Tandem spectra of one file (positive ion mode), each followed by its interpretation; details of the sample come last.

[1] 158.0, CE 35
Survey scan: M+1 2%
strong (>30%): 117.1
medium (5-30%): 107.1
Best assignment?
Likely inorganic or metal-containing ion. A better scan would help confirm this. Retention 1378 s.

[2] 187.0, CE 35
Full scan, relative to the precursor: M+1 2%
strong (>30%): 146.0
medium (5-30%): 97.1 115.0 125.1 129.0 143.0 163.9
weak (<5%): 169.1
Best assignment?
Likely inorganic or metal-containing ion. A better scan would help confirm this. Retention 1232 s.

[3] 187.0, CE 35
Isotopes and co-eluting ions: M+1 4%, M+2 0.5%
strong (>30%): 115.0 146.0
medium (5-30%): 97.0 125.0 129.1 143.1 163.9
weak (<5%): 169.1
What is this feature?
Likely inorganic or metal-containing ion. A better scan would help confirm this. Retention 1212 s.

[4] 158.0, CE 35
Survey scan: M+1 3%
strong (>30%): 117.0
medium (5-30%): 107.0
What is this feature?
Likely inorganic or metal-containing ion. A better scan would help confirm this. Retention 1468 s.

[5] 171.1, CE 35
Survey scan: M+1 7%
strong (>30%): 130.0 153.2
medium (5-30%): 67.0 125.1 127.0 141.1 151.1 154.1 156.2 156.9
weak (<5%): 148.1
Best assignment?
Ion formula probably C9H19N2O+. A better scan would help confirm this. Retention 1260 s.

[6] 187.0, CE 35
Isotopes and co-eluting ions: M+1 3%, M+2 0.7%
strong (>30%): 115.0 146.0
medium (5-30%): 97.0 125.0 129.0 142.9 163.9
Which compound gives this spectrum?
Likely inorganic or metal-containing ion. Retention 1234 s.

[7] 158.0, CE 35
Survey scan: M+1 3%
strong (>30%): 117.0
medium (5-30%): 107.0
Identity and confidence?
Likely inorganic or metal-containing ion. A better scan would help confirm this. Retention 1463 s.

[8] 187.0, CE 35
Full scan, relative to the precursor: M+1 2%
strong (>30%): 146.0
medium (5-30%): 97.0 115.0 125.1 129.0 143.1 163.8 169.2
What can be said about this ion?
Likely inorganic or metal-containing ion. A better scan would help confirm this. Retention 1222 s.

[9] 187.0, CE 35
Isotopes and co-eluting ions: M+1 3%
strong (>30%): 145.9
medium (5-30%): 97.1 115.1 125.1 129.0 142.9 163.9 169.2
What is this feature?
Likely inorganic or metal-containing ion. A better scan would help confirm this. Retention 1464 s.

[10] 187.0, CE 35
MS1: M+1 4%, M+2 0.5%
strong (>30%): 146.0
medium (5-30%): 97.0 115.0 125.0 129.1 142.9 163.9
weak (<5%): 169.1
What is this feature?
Likely inorganic or metal-containing ion. Retention 1448 s.

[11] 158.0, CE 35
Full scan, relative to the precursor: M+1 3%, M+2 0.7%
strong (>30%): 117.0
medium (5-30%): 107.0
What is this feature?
Likely inorganic or metal-containing ion. A better scan would help confirm this. Retention 1471 s.

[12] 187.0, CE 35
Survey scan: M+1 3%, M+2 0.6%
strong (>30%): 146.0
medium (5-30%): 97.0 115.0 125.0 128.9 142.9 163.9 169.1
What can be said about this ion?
Likely inorganic or metal-containing ion. A better scan would help confirm this. Retention 1466 s.

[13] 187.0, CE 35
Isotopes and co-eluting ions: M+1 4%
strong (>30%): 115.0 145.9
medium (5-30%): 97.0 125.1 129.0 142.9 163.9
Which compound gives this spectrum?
Likely inorganic or metal-containing ion. Retention 1327 s.

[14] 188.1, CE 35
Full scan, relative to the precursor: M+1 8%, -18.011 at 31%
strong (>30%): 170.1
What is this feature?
Ion formula probably C9H18NO3+. A better scan would help confirm this. Retention 1311 s.

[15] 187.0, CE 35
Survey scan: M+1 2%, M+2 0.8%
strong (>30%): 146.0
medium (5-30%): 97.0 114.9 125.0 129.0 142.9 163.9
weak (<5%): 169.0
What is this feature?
Likely inorganic or metal-containing ion. Retention 1314 s.

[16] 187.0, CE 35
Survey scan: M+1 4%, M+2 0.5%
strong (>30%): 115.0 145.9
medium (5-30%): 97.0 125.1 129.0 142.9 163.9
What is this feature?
Likely inorganic or metal-containing ion. A better scan would help confirm this. Retention 1214 s.

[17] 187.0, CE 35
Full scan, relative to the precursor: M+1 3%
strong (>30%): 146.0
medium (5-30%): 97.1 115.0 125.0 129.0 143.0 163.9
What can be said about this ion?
Likely inorganic or metal-containing ion. A better scan would help confirm this. Retention 1217 s.

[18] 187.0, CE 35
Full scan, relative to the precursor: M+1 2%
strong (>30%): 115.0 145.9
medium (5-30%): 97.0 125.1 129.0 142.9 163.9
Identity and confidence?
Likely inorganic or metal-containing ion. A better scan would help confirm this. Retention 1207 s.

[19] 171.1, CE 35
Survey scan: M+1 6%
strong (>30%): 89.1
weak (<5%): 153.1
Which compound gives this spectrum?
Ion formula probably C9H19N2O+. A better scan would help confirm this. Retention 1263 s.

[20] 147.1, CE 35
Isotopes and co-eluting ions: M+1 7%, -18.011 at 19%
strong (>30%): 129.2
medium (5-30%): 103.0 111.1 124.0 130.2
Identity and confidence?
Ion formula probably C8H19O2+. Retention 1224 s.

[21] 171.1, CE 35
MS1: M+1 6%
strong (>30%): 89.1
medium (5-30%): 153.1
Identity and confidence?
Ion formula probably C9H19N2O+. A better scan would help confirm this. Retention 1277 s.

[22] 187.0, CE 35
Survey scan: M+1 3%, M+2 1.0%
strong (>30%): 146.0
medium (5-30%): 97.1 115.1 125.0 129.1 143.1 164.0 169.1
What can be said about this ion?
Likely inorganic or metal-containing ion. A better scan would help confirm this. Retention 1227 s.

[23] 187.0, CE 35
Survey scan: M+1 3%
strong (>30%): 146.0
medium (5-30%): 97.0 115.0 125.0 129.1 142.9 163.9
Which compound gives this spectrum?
Likely inorganic or metal-containing ion. A better scan would help confirm this. Retention 1229 s.

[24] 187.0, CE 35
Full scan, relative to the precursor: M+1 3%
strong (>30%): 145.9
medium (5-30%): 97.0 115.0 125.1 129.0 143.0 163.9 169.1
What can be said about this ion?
Likely inorganic or metal-containing ion. Retention 1456 s.

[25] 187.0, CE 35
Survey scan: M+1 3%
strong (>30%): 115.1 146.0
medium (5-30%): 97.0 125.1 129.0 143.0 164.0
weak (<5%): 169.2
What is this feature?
Likely inorganic or metal-containing ion. A better scan would help confirm this. Retention 1219 s.

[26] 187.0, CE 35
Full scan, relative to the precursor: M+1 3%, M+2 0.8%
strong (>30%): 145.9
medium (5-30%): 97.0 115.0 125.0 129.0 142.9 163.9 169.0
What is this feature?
Likely inorganic or metal-containing ion. A better scan would help confirm this. Retention 1454 s.

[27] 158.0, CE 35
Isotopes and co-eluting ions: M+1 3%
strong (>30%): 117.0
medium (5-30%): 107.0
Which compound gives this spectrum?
Likely inorganic or metal-containing ion. A better scan would help confirm this. Retention 1376 s.

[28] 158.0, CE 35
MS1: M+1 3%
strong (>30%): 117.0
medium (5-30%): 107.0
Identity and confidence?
Likely inorganic or metal-containing ion. A better scan would help confirm this. Retention 1466 s.

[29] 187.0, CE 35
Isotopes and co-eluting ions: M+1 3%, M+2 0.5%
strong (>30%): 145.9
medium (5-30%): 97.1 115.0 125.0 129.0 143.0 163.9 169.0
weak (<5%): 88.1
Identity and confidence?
Likely inorganic or metal-containing ion. Retention 1373 s.

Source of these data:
Listed for the study as a whole: Physcomitrium patens, blank sample
Instrument: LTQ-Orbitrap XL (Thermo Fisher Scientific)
Sample: strain: Gransden; organism: Physcomitrium patens; treatment: control
Data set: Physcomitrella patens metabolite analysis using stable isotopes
